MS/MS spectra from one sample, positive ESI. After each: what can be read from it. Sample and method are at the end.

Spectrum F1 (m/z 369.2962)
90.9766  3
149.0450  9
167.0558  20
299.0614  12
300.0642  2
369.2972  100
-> Reads as siloxane background ion. Elutes at 542 s.

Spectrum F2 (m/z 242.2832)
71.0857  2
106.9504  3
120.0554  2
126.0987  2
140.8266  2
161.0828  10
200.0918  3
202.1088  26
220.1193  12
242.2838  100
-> Small ions: 71.0857 C5H11+. Elutes at 543 s.

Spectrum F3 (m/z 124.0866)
56.0499  2 C3H6N+
81.0447  5 C4H5N2+
82.0525  40
83.0558  4
83.0604  11 C4H7N2+
124.0870  100 C6H10N3+ precursor
-> C6H10N3+; most likely C6H9N3 as [M+H]+. No structure assigned. Elutes at 546 s.

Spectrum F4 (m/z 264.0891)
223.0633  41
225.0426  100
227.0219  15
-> Reads as siloxane background ion. Elutes at 562 s.

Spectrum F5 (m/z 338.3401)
57.0702  62 C4H9+
69.0700  76 C5H9+
81.0699  61 C6H9+
83.0855  100 C6H11+
95.0855  60 C7H11+
97.1011  96 C7H13+
111.1168  59 C8H15+
121.1011  45 C9H13+
135.1167  52 C10H15+
303.3041  49 C22H39+
-> C22H44NO+; most likely C22H43NO as [M+H]+. No structure assigned. Likely class: Fatty Acyls. Elutes at 594 s.

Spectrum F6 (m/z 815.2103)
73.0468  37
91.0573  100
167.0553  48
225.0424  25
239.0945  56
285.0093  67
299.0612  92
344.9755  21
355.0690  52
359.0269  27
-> Reads as siloxane background ion. Elutes at 600 s.

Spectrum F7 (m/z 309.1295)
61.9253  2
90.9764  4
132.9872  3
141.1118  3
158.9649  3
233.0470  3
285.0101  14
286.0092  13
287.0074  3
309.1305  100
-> Reads as siloxane background ion. Elutes at 601 s.

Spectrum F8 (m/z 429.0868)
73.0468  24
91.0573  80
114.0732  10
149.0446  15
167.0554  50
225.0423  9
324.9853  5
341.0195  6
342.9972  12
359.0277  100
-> Reads as siloxane background ion. Elutes at 605 s.

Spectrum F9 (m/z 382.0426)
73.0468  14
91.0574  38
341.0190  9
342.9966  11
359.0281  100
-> Reads as siloxane background ion. Elutes at 606 s.

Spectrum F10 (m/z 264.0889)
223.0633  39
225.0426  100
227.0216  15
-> Reads as siloxane background ion. Elutes at 606 s.

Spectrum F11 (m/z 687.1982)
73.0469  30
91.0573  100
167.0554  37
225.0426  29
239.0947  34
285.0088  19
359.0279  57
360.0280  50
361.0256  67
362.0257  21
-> Unknown. Elutes at 638 s.

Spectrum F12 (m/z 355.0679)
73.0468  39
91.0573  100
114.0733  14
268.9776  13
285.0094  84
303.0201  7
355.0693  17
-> Reads as siloxane background ion. Elutes at 676 s.

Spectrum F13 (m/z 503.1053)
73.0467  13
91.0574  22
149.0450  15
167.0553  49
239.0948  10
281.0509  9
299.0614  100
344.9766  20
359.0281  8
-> Reads as siloxane background ion. Elutes at 677 s.

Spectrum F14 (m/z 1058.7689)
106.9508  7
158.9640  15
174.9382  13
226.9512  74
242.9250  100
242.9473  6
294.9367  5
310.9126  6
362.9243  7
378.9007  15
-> Likely salt cluster ion: C15H11O26F6Na13K+. Elutes at 713 s.

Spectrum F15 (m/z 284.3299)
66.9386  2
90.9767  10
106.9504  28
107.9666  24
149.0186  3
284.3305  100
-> Ion formula probably C19H42N+. Elutes at 713 s.

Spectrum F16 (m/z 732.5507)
57.0702  59 C4H9+
69.0699  48 C5H9+
71.0856  49 C5H11+
81.0698  80 C6H9+
83.0855  71 C6H11+
95.0855  100 C7H11+
97.1011  50 C7H13+
109.1011  67 C8H13+
184.0732  70 C5H15NO4P+
591.5338  77 C38H71O4+
-> Ion formula probably C40H79NO8P+. A better scan would help confirm this. Elutes at 716 s.

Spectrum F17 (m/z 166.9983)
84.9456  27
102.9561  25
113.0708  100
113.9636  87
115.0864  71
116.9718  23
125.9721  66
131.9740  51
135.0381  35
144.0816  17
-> Not annotated. Elutes at 718 s.

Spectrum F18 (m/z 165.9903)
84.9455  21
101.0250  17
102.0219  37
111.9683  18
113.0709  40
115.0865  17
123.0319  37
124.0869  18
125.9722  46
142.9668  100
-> No confident match or formula. Elutes at 718 s.

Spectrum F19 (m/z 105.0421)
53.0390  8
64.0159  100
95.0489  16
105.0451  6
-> Small ions: 53.0390 C4H5+. Elutes at 735 s.

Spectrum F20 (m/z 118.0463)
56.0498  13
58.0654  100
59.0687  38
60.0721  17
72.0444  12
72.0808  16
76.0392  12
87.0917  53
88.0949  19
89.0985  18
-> No annotation. Elutes at 740 s.

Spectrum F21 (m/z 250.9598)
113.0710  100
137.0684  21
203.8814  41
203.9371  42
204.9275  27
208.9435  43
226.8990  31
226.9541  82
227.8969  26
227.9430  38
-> Reads as inorganic or metal-containing ion. Elutes at 743 s.

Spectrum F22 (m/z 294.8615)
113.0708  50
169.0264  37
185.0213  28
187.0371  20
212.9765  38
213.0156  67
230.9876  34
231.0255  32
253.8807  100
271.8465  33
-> Reads as inorganic or metal-containing ion. A better scan would help confirm this. Elutes at 751 s.

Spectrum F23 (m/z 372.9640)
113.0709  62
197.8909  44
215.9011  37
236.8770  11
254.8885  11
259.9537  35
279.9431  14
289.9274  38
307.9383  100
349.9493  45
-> Reads as inorganic or metal-containing ion. Elutes at 757 s.

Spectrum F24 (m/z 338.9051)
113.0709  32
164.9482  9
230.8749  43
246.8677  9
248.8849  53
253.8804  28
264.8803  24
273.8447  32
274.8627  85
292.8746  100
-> Reads as inorganic or metal-containing ion. Elutes at 764 s.

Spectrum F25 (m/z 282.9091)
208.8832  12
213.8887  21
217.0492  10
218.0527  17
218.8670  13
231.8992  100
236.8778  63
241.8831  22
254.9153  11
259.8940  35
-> Reads as inorganic or metal-containing ion. Elutes at 767 s.

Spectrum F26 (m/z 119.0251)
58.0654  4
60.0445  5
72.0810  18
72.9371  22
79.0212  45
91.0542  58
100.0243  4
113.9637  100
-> Reads as inorganic or metal-containing ion. Elutes at 767 s.

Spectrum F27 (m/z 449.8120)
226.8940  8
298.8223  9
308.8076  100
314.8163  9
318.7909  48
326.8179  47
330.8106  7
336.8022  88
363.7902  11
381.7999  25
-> Reads as inorganic or metal-containing ion. Elutes at 767 s.

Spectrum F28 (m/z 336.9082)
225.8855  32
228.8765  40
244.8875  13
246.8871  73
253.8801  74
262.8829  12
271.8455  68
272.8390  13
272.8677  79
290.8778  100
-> Reads as inorganic or metal-containing ion. Elutes at 774 s.

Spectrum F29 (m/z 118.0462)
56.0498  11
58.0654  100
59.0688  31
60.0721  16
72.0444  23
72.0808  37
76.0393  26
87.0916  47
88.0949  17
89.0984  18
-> No annotation. Elutes at 775 s.

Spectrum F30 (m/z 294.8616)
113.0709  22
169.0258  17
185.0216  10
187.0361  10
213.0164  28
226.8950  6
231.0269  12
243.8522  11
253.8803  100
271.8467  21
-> Reads as inorganic or metal-containing ion. A better scan would help confirm this. Elutes at 778 s.

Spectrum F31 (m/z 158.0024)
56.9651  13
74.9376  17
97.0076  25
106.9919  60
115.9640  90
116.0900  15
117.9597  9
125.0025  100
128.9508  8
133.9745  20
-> Not annotated. Elutes at 792 s.

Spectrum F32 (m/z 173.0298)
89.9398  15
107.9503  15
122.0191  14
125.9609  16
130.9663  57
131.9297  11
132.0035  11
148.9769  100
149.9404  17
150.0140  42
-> Reads as inorganic or metal-containing ion. Elutes at 809 s.

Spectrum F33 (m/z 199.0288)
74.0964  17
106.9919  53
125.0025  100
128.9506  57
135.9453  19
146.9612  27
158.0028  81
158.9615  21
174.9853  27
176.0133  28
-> Unassigned. Elutes at 838 s.

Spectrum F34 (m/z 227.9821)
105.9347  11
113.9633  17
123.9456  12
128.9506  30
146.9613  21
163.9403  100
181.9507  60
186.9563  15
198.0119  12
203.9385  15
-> Reads as inorganic or metal-containing ion. Elutes at 866 s.

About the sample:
MS platform: Q Exactive
Run type: blank
Method: LC-MS/MS, Q Exactive, DDA
Data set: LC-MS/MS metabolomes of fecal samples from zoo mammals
Keywords: Feces
Repository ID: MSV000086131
